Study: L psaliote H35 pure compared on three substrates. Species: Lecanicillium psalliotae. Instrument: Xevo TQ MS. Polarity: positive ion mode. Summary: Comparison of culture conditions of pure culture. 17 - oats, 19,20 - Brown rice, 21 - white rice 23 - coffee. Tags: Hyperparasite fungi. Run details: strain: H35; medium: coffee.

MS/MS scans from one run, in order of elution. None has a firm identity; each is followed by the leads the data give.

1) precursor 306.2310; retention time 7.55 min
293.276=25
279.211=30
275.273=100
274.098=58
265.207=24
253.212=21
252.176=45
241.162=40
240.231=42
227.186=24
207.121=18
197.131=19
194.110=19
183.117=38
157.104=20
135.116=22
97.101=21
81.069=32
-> Fragments with one fitting formula: 97.101 C7H13+.

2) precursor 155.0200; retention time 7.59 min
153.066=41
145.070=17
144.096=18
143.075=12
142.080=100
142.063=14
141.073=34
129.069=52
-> Unknown.

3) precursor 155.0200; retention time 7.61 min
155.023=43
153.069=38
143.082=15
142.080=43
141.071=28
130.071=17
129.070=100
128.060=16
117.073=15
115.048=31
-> Not annotated.

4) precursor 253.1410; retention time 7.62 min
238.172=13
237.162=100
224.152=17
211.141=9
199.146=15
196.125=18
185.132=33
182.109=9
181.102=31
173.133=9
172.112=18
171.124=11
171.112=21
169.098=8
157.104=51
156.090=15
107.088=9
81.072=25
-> Fragments with one fitting formula: 172.112 C12H14N+, 171.124 C7H15N4O+.

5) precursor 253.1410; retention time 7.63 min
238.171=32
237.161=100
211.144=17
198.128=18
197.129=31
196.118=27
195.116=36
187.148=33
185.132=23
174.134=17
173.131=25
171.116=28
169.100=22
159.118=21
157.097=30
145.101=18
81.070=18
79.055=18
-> Fragments with one fitting formula: 81.070 C6H9+.

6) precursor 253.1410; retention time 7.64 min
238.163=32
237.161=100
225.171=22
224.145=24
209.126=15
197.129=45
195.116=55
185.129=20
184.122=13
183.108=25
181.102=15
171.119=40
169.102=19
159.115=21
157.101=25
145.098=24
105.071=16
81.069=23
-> Fragments with one fitting formula: 81.069 C6H9+.

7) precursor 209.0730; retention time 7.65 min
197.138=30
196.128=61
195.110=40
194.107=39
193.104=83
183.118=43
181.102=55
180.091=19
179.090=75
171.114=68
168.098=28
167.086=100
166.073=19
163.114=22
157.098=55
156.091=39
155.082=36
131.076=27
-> No confident match or formula.

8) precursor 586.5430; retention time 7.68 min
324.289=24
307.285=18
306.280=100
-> Ranked ion formulas (unconfirmed): C35H72NO5+ (score 0.54, explains 47%). Top candidate: [M+NH4]+ of C35H68O5.

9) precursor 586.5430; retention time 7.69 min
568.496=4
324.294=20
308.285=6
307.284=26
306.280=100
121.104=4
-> Ranked ion formulas (unconfirmed): C35H72NO5+ (score 0.40, explains 22%).

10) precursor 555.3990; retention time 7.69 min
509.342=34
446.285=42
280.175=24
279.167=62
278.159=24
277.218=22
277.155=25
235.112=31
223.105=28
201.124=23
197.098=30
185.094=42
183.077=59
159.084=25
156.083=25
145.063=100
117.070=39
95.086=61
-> Fragments with one fitting formula: 117.070 C9H9+, 95.086 C7H11+.

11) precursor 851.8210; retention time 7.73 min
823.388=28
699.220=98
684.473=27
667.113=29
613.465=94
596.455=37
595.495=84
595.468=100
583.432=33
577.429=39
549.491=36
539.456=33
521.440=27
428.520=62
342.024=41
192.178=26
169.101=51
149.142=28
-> Fragments with one fitting formula: 169.101 C13H13+.

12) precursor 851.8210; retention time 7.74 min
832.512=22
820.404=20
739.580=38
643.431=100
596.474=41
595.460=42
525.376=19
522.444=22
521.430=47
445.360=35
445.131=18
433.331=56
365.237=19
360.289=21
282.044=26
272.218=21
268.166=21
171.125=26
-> Unassigned.

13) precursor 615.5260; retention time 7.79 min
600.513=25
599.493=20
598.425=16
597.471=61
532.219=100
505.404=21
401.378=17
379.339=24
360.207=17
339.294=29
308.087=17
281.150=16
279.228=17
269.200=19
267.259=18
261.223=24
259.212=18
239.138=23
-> Unassigned.

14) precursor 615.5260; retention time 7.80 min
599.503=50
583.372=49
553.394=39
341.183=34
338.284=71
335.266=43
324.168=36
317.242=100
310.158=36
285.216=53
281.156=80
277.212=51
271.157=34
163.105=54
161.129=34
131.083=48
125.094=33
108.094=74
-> Fragments with one fitting formula: 161.129 C7H17N2O2+.

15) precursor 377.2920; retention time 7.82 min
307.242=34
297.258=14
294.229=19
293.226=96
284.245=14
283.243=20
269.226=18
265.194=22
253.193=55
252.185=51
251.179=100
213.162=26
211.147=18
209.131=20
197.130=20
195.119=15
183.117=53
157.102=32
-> Fragments with one fitting formula: 157.102 C12H13+.

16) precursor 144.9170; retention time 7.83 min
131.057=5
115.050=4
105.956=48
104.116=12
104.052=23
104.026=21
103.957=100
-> Likely inorganic or metal-containing ion. Estimated probability 0.80.

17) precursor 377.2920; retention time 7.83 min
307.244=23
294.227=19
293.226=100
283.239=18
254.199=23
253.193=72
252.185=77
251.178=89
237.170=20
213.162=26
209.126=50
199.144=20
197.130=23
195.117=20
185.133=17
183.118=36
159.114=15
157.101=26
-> Unassigned.

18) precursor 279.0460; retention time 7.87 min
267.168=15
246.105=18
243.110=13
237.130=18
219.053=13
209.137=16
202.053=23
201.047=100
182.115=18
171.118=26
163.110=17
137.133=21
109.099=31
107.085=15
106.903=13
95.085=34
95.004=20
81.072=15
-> Fragments with one fitting formula: 95.085 C7H11+.

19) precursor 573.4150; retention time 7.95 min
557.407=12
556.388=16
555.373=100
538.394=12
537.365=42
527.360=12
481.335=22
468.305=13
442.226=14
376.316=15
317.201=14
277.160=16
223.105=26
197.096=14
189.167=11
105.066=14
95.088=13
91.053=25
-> Losses from the precursor: NH3 to 556.388. Fragments with one fitting formula: 105.066 C3H9N2O2+.

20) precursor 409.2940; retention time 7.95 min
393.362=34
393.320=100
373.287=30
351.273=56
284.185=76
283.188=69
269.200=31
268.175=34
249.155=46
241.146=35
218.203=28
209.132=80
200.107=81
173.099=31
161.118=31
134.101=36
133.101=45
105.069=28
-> Fragments with one fitting formula: 161.118 C8H17O3+, 133.101 C10H13+.

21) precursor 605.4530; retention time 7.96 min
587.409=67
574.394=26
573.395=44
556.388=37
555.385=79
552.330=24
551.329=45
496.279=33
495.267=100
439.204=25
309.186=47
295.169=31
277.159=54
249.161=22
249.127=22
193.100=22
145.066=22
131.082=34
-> Not annotated.

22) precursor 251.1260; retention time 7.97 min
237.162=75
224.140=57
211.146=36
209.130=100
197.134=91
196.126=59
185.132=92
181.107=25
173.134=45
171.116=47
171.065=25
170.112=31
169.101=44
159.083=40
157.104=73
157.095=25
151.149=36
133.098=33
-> Fragments with one fitting formula: 151.149 C11H19+, 133.098 C5H13N2O2+.

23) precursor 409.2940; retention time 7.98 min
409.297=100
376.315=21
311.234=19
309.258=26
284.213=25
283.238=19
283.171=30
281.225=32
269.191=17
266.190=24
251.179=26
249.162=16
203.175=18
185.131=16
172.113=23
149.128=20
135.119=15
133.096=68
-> Fragments with one fitting formula: 172.113 C12H14N+.

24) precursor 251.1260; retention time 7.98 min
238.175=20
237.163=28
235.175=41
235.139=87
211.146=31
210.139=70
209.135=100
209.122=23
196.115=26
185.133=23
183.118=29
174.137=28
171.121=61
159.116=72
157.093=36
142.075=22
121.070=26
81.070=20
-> Fragments with one fitting formula: 81.070 C6H9+.

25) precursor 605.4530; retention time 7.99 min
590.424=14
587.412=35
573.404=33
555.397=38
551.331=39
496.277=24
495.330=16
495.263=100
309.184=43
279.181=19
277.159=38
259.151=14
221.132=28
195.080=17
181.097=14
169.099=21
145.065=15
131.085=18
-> Fragments with one fitting formula: 131.085 C10H11+.
